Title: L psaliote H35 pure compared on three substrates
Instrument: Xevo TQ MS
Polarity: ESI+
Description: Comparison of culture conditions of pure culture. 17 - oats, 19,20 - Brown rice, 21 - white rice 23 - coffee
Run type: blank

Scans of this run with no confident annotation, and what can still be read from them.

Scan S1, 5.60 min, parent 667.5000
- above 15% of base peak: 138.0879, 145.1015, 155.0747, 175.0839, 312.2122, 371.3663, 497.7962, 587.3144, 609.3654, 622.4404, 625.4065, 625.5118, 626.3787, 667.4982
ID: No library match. No confident formula. Precursor loses C2H7N to 622.4404. Fragments with one fitting formula: 145.1015 C11H13+.

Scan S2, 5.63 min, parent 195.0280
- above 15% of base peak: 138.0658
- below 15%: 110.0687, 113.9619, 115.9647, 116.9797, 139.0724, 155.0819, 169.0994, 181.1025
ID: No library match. No confident formula.

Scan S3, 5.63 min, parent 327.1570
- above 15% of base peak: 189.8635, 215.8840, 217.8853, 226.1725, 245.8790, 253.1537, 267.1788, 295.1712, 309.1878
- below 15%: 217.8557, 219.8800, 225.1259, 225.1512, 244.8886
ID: Tentative composition C18H24NaO4+. Much of the strong signal is not assigned to this ion.

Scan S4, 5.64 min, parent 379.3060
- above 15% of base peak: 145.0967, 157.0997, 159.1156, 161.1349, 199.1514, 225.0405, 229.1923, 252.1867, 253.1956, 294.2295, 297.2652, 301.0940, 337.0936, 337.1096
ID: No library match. No confident formula. Fragments with one fitting formula: 145.0967 C6H13N2O2+.

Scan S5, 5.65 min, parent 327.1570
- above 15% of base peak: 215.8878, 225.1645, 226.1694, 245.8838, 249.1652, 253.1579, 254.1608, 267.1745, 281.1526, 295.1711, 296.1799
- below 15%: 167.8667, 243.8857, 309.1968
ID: Tentative composition C18H24NaO4+.

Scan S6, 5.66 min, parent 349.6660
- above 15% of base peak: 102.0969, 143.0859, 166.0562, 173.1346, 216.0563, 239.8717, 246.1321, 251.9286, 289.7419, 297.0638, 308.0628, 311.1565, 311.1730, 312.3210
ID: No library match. No confident formula. Fragments with one fitting formula: 143.0859 C11H11+.

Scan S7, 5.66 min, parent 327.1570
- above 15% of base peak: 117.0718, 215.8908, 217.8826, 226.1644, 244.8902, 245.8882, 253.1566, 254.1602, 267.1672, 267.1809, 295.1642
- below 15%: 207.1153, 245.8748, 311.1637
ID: Tentative composition C18H24NaO4+.

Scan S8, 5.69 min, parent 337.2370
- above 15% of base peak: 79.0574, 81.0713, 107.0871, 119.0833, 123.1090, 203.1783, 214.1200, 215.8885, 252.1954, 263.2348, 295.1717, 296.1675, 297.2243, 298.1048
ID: Tentative composition C20H33O4+. A better scan would help confirm this.

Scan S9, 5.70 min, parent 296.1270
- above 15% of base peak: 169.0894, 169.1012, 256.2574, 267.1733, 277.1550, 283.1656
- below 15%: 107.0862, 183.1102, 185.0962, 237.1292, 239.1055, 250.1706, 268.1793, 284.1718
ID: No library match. No confident formula. Fragments with one fitting formula: 169.1012 C13H13+, 107.0862 C8H11+.

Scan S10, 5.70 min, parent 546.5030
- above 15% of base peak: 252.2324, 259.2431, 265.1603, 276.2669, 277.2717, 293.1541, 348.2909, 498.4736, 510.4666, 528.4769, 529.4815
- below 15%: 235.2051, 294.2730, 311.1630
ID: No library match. No confident formula.

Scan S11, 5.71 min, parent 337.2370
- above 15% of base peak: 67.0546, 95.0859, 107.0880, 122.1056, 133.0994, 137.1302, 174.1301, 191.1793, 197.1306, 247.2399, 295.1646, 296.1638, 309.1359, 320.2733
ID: Tentative composition C20H33O4+. A better scan would help confirm this.

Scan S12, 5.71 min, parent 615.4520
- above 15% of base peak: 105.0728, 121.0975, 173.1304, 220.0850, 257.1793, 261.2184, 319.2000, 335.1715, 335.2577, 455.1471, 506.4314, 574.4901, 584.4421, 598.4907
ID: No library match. No confident formula. Fragments with one fitting formula: 121.0975 C4H13N2O2+.

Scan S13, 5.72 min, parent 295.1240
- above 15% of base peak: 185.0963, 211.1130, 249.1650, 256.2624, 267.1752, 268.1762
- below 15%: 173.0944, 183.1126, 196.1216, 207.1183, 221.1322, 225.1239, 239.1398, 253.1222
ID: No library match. No confident formula.

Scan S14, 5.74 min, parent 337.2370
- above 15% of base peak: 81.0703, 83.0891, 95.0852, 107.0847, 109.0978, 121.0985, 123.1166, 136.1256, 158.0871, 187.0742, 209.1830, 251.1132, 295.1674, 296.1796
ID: Tentative composition C20H33O4+. A better scan would help confirm this.

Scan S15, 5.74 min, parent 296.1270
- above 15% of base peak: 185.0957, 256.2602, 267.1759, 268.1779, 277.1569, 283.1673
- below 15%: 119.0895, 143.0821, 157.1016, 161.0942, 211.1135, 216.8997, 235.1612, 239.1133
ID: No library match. No confident formula. Fragments with one fitting formula: 157.1016 C12H13+, 143.0821 C6H11N2O2+.

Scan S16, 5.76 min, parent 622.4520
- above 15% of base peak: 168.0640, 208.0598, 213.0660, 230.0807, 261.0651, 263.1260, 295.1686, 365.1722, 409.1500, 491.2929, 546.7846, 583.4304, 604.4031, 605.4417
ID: Ion formula C30H65NNaO10+; adduct and structure open. Another ion of the same compound would help confirm this.

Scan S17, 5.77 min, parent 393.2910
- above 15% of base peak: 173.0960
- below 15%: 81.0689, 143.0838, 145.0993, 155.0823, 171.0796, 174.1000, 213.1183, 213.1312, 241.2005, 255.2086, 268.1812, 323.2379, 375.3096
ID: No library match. Tentative formulas, best first: C26H37N2O+ (score 0.21, explains 29%).

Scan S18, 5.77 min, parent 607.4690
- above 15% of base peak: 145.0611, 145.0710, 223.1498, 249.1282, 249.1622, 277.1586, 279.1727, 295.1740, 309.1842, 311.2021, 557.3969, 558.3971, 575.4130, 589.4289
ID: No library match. No confident formula. Fragments with one fitting formula: 145.0611 C5H9N2O3+.

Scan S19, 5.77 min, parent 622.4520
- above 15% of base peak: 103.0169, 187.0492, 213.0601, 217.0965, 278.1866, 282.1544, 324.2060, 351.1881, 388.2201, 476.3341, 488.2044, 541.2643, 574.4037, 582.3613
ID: Ion formula C30H65NNaO10+; adduct and structure open. Another ion of the same compound would help confirm this.

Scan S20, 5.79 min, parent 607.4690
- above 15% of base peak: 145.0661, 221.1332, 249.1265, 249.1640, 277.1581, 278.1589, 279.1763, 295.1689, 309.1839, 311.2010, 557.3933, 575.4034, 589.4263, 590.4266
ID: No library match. No confident formula.

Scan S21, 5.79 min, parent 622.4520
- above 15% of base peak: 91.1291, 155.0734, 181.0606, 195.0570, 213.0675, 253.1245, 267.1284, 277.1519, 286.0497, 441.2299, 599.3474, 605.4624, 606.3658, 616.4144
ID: Tentative composition C30H65NNaO10+. Another ion of the same compound would help confirm this.

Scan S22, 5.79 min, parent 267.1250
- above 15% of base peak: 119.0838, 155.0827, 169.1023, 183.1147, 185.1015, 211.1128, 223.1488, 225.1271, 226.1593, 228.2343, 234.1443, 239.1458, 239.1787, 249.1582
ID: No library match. No confident formula.

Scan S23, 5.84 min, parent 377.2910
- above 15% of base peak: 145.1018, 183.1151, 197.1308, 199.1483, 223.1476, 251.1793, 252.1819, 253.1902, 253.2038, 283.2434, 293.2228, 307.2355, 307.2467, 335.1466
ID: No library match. No confident formula. Fragments with one fitting formula: 145.1018 C11H13+.

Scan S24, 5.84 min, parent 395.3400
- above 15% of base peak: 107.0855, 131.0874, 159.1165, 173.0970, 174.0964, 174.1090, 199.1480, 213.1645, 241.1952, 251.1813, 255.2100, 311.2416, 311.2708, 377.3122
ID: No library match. No confident formula. Fragments with one fitting formula: 159.1165 C12H15+, 107.0855 C8H11+.

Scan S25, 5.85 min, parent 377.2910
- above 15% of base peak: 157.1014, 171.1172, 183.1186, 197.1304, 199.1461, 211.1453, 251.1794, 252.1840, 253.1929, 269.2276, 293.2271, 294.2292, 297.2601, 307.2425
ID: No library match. No confident formula. Fragments with one fitting formula: 171.1172 C13H15+, 157.1014 C12H13+.

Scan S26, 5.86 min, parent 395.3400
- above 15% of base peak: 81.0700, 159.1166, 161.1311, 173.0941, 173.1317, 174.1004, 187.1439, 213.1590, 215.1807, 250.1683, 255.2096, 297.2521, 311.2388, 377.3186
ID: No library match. No confident formula. Fragments with one fitting formula: 159.1166 C12H15+, 81.0700 C6H9+.

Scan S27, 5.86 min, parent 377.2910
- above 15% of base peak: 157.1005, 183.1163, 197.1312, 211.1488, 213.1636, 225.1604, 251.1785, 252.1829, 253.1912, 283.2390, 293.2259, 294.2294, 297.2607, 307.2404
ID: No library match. No confident formula.

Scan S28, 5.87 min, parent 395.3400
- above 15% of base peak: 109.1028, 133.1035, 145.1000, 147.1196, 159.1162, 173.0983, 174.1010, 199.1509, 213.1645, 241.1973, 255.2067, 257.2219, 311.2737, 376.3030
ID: Tentative composition C25H44N2Na+.

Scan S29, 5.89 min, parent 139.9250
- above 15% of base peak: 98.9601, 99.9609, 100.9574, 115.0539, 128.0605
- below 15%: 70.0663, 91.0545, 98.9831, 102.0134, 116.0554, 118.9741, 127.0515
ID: Likely inorganic or metal-containing ion. A better scan would help confirm this. Estimated probability 0.78.
